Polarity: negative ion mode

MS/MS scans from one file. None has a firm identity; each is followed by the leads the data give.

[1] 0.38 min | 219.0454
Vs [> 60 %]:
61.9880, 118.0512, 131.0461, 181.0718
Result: Ion formula probably C6H14ClO6-. What was isolated is the M+2 isotope of that ion.

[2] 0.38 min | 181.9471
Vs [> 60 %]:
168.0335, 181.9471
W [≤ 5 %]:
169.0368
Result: Probably not a sample metabolite as such: salt cluster ion, H2NO7PNa-. This scan alone may not settle the call.

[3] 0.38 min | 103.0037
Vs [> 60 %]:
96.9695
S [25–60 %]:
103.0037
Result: The ion is C3H3O4-. May be an in-source fragment. Some main peaks are unassigned, so the spectrum may be mixed.

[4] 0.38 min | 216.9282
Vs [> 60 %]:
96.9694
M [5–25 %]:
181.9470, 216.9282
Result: Reads as inorganic or metal-containing ion. This scan alone may not settle the call.

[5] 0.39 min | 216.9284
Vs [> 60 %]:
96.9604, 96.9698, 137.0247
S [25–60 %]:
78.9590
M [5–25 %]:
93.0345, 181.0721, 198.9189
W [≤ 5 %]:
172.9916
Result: Reads as inorganic or metal-containing ion.

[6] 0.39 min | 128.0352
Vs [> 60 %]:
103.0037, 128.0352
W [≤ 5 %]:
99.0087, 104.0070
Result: Ion formula probably C5H6NO3-.

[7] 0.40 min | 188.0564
Vs [> 60 %]:
84.0454 [C4H6NO-]
S [25–60 %]:
72.0089 [C2H2NO2-]
Result: The ion is C7H10NO5-.

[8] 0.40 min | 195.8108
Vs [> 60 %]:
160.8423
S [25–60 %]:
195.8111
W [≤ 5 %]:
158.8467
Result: Reads as inorganic or metal-containing ion.

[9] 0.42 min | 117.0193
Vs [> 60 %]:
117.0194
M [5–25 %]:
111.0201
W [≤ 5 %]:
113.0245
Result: Ion formula probably C4H5O4-.

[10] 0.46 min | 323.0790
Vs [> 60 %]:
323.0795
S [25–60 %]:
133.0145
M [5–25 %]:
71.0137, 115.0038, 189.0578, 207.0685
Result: Small ions: 115.0038 C4H3O4-, 71.0137 C3H3O2-.

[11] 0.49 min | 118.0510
Vs [> 60 %]:
72.0089 [C2H2NO2-], 74.0246 [C2H4NO2-]
S [25–60 %]:
118.0511 [C4H8NO3- precursor]
Result: Tentatively threonine, CC(O)C(N)C(=O)O or a related isomer (C4H9NO3, [M-H]-).
Ranked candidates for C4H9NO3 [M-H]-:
threonine, CC(O)C(N)C(=O)O 0.47
not listed 0.53

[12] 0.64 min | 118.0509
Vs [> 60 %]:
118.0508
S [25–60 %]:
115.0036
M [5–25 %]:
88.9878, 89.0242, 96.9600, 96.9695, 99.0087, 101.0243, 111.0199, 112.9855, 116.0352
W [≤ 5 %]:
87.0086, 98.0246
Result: C4H8NO3-; most likely C4H9NO3 as [M-H]-. No structure assigned.

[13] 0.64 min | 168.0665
Vs [> 60 %]:
122.0611 [C7H8NO-], 150.0561 [C8H8NO2-]
S [25–60 %]:
108.0455 [C6H6NO-]
Result: The ion is C8H10NO3-. This scan alone may not settle the call.

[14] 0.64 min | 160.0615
Vs [> 60 %]:
74.0247 [C2H4NO2- glycinate]
S [25–60 %]:
98.0249 [C4H4NO2-], 116.0354 [C4H6NO3-]
Result: [M-H]- of C6H11NO4, probably N-acetyl-threonine, CC(=O)NC(C(=O)O)C(C)O. Likely class: Carboxylic acids and derivatives.
Ranked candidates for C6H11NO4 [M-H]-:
N-acetyl-threonine, CC(=O)NC(C(=O)O)C(C)O 0.84
not listed 0.16

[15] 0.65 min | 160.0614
Vs [> 60 %]:
74.0247 [C2H4NO2-]
S [25–60 %]:
98.0249 [C4H4NO2-]
Result: Tentatively N-acetyl-threonine, CC(=O)NC(C(=O)O)C(C)O or a related isomer (C6H11NO4, [M-H]-).
Ranked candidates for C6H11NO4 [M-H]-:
N-acetyl-threonine, CC(=O)NC(C(=O)O)C(C)O 0.33
3-hydroxybutyroyl glycine, CC(O)CC(=O)NCC(=O)O 0.03
not listed 0.64

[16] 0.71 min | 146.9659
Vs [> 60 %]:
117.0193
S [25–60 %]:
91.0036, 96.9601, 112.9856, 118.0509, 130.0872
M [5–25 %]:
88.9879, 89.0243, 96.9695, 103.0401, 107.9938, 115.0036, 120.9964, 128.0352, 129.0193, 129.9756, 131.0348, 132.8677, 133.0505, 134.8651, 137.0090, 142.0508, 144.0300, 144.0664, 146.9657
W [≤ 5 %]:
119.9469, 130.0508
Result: No confident match or formula.

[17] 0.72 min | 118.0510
Vs [> 60 %]:
72.0090 [C2H2NO2-], 74.0247 [C2H4NO2- glycinate]
S [25–60 %]:
118.0509 [C4H8NO3- precursor]
Result: [M-H]- of C4H9NO3: threonine, CC(O)C(N)C(=O)O.
Ranked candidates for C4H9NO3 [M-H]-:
threonine, CC(O)C(N)C(=O)O 0.93
not listed 0.07

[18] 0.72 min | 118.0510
Vs [> 60 %]:
72.0090 [C2H2NO2-], 74.0247 [C2H4NO2- glycinate]
Result: [M-H]- of C4H9NO3: threonine, CC(O)C(N)C(=O)O. Likely class: Carboxylic acids and derivatives.
Ranked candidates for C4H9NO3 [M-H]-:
threonine, CC(O)C(N)C(=O)O 0.93
not listed 0.07

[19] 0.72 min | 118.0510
Vs [> 60 %]:
72.0090 [C2H2NO2-], 74.0247 [C2H4NO2- glycinate]
Result: [M-H]- of C4H9NO3: threonine, CC(O)C(N)C(=O)O.
Ranked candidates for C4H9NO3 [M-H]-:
threonine, CC(O)C(N)C(=O)O 0.93
not listed 0.07
